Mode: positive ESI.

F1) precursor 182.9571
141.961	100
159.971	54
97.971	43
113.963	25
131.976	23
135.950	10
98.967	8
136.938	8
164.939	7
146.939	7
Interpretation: Reads as inorganic or metal-containing ion. (p = 0.80). RT 1.6 min.

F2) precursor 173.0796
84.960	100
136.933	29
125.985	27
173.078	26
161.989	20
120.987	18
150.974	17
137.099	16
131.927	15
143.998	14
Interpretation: Reads as inorganic or metal-containing ion. This scan alone may not settle the call. (p = 0.78). RT 1.7 min.

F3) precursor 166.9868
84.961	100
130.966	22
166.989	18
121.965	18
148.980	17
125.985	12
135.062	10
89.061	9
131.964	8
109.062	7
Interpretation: Reads as inorganic or metal-containing ion. (p = 0.80). RT 1.7 min.

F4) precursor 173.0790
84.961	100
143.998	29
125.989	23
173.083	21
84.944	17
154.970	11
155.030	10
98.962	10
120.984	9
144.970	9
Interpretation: Reads as inorganic or metal-containing ion. This scan alone may not settle the call. (p = 0.75). RT 1.7 min.

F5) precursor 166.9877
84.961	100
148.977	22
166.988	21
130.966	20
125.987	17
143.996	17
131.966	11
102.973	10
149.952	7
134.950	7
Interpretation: Reads as inorganic or metal-containing ion. (p = 0.80). RT 1.7 min.

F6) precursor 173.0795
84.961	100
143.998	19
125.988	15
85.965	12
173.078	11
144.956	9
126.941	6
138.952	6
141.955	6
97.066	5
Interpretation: Reads as inorganic or metal-containing ion. This scan alone may not settle the call. (p = 0.78). RT 1.7 min.

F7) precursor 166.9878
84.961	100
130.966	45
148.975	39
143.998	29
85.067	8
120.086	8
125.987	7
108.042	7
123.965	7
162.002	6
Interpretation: Reads as inorganic or metal-containing ion. (p = 0.80). RT 1.7 min.

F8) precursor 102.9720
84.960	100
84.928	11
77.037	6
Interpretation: Reads as inorganic or metal-containing ion. This scan alone may not settle the call. (p = 0.75). RT 1.7 min.

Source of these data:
Sample origin: Mus musculus
MS platform: maXis 4G
Dose: 10x dilution
Setting: specific-pathogen-free
Extract: methanol
Material: portal vein blood plasma
Project: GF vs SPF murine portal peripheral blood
